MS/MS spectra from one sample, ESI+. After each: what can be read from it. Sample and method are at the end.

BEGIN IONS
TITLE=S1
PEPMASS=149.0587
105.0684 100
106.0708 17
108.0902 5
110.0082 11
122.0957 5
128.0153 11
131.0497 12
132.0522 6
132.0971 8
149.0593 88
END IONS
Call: Tentative composition C9H9O2+. This scan alone may not settle the call. RT 289 s.
Peak assignments: 105.0684 = C8H9+; 149.0593 = C9H9O2+ precursor

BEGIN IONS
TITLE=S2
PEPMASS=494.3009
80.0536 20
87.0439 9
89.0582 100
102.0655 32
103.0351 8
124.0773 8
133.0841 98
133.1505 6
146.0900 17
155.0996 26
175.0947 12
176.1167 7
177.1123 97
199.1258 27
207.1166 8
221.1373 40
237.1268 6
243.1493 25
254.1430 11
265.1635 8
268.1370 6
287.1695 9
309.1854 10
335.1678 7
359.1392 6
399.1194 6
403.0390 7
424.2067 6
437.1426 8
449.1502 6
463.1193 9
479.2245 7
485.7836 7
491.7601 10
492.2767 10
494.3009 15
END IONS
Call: By mass alone: 102.0655 C3H8N3O+, 87.0439 C4H7O2+. RT 290 s.

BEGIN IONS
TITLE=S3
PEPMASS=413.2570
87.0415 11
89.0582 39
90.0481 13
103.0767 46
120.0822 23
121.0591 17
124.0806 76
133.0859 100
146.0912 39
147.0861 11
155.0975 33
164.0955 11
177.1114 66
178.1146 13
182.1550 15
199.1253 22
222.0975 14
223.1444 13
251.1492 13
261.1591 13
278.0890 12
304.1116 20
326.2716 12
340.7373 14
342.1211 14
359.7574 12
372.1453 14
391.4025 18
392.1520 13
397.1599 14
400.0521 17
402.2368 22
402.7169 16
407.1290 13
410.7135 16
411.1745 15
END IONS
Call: By mass alone: 146.0912 C5H12N3O2+. RT 290 s.

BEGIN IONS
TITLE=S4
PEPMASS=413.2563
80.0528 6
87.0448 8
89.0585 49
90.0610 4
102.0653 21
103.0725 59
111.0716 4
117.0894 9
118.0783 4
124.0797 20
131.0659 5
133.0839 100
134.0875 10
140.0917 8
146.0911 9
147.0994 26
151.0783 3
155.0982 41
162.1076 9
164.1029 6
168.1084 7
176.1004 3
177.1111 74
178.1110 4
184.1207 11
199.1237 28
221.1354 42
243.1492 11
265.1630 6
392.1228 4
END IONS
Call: By mass alone: 146.0911 C5H12N3O2+, 140.0917 C5H10N5+, 102.0653 C3H8N3O+, 89.0585 C4H9O2+. Often a marker: 89.0585 (polyethylene glycol unit); isomers are possible. RT 292 s.

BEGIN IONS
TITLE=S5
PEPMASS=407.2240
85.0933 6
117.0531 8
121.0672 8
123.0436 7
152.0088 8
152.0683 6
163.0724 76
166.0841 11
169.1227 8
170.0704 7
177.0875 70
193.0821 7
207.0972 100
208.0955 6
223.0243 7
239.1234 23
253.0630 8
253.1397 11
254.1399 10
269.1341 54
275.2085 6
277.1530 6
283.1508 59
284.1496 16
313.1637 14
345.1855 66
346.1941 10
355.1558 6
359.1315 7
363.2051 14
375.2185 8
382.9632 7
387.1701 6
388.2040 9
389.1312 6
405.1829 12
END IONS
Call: Tentative composition C15H31N6O7+. RT 292 s.
Possible structures for C15H30N6O7 [M+H]+ (probability): COCOCN(COC)c1nc(N(CO)COC)nc(N(COC)COC)n1: 0.26; other: 0.74
Peak assignments: 117.0531 = C5H9O3+; 123.0436 = C7H7O2+; 163.0724 = C6H7N6+; 166.0841 = C7H10N4O+•; 170.0704 = C10H8N3+; 177.0875 = C7H9N6+; 193.0821 = C7H9N6O+; 207.0972 = C8H11N6O+; 208.0955 = C11H14NO3+; 253.1397 = C12H19N3O3+•; 269.1341 = C12H19N3O4+•; 283.1508 = C13H21N3O4+•; 345.1855 = C13H25N6O5+

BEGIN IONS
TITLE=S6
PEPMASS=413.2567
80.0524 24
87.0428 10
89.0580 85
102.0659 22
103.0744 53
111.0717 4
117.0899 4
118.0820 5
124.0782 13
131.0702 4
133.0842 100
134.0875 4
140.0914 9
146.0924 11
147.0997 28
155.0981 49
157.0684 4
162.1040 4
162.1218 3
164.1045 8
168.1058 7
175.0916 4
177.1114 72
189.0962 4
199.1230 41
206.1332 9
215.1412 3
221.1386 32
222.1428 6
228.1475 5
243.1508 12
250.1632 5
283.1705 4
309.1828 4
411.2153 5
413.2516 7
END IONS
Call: By mass alone: 140.0914 C5H10N5+, 103.0744 C5H11O2+, 87.0428 C4H7O2+. RT 293 s.

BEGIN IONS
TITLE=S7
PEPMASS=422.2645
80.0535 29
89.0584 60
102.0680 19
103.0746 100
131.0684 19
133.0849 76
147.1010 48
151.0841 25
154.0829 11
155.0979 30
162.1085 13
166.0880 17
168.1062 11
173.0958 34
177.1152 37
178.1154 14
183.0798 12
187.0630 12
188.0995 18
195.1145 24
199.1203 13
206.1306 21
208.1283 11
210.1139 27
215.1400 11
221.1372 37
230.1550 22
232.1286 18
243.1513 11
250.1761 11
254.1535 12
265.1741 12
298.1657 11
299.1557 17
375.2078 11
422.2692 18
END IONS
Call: By mass alone: 147.1010 C7H15O3+, 133.0849 C6H13O3+, 103.0746 C5H11O2+, 89.0584 C4H9O2+. Often a marker: 133.0849 (polyethylene glycol unit), 89.0584 (polyethylene glycol unit); isomers are possible. RT 293 s.

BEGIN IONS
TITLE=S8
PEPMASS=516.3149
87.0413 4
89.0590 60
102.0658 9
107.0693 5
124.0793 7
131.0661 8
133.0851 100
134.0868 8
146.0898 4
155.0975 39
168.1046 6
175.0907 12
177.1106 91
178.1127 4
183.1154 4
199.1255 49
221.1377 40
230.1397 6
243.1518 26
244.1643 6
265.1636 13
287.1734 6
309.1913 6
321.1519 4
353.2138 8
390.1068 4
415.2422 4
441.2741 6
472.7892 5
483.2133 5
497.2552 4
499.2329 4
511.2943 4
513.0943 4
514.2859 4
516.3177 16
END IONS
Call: By mass alone: 133.0851 C6H13O3+, 89.0590 C4H9O2+. Often a marker: 133.0851 (polyethylene glycol unit), 89.0590 (polyethylene glycol unit); isomers are possible. RT 295 s.

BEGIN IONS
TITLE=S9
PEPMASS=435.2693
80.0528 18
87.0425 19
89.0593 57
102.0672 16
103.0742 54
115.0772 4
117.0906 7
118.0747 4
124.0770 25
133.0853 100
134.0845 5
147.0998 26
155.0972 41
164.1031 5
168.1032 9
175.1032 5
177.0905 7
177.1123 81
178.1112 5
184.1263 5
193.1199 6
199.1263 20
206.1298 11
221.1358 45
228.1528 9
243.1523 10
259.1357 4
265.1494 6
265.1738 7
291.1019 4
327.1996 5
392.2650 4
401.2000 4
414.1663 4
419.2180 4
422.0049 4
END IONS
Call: By mass alone: 133.0853 C6H13O3+, 117.0906 C6H13O2+, 89.0593 C4H9O2+. Often a marker: 133.0853 (polyethylene glycol unit), 89.0593 (polyethylene glycol unit); isomers are possible. RT 296 s.

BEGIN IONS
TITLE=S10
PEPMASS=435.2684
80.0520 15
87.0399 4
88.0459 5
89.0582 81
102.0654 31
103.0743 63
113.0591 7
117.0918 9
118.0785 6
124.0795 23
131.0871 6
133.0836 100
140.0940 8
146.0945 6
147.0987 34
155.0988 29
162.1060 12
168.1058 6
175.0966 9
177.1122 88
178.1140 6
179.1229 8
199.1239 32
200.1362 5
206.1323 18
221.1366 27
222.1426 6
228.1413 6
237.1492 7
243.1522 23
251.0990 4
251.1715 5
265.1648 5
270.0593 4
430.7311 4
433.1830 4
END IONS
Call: By mass alone: 113.0591 C6H9O2+, 102.0654 C3H8N3O+. RT 297 s.

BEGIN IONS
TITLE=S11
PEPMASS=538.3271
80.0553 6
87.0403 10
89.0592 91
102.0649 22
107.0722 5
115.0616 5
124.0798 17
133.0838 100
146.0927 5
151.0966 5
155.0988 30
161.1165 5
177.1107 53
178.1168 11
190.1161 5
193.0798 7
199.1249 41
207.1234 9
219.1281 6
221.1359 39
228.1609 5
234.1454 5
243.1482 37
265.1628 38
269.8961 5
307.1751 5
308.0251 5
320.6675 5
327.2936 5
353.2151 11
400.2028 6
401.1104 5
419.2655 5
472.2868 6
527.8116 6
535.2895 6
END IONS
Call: By mass alone: 161.1165 C8H17O3+, 102.0649 C3H8N3O+, 89.0592 C4H9O2+. Often a marker: 89.0592 (polyethylene glycol unit); isomers are possible. RT 297 s.

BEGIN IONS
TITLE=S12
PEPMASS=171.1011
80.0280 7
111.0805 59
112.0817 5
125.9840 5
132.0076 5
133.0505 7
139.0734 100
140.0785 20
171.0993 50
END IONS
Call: Neutral losses: CH4O to 139.0734, C2H4O2 to 111.0805. RT 298 s.

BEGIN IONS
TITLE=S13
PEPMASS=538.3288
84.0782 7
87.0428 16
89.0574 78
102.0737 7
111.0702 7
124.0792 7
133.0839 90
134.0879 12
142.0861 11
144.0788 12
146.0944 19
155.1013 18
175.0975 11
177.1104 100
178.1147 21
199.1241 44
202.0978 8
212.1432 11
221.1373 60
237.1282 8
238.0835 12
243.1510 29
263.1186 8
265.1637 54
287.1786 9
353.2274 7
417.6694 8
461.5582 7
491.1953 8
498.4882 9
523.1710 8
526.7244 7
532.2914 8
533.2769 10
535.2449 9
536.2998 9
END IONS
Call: By mass alone: 87.0428 C4H7O2+. RT 299 s.

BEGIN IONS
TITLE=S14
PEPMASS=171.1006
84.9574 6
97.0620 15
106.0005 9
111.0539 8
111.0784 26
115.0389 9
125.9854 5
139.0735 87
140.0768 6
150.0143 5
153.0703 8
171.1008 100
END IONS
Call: Neutral losses: CH4O to 139.0735, C2H4O2 to 111.0784. By mass alone: 111.0539 C5H7N2O+. RT 299 s.

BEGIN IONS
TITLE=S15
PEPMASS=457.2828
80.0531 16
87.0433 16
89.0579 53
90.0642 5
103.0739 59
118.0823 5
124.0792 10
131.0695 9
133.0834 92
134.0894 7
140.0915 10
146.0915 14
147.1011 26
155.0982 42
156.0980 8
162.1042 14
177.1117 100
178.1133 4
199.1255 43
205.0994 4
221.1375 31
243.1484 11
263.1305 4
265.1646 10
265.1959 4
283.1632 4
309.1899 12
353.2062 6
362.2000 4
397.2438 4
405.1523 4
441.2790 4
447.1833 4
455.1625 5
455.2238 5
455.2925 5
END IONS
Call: By mass alone: 147.1011 C7H15O3+, 146.0915 C5H12N3O2+, 140.0915 C5H10N5+, 131.0695 C6H11O3+, 87.0433 C4H7O2+. RT 300 s.

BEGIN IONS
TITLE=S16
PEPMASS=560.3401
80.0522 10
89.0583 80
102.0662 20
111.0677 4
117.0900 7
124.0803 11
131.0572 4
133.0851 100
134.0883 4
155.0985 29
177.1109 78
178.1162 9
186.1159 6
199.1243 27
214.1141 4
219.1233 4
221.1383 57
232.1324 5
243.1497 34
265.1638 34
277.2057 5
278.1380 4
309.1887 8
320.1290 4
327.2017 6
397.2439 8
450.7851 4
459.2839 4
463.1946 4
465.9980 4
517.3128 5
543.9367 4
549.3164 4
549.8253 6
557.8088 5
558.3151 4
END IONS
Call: By mass alone: 133.0851 C6H13O3+, 117.0900 C6H13O2+. Often a marker: 133.0851 (polyethylene glycol unit); isomers are possible. RT 301 s.

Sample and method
Source given for the study: Sediment community
Acquired on: maXis
Material: sediment extract
Method: maXis
Extract: methanol
Study: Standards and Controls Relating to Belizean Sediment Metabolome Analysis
